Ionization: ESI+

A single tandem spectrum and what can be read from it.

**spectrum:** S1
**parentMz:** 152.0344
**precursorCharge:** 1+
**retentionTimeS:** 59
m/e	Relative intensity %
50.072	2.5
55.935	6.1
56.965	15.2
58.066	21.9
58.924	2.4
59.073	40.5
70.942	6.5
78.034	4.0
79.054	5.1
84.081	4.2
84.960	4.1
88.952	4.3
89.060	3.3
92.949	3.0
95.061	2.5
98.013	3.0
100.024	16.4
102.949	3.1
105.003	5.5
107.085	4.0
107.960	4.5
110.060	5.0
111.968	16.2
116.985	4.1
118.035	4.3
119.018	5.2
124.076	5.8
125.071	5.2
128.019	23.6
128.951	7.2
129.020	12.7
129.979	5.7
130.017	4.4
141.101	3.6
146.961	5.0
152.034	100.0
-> Best ion formula, uncertain: C7H6NO3+. May be an in-source fragment.
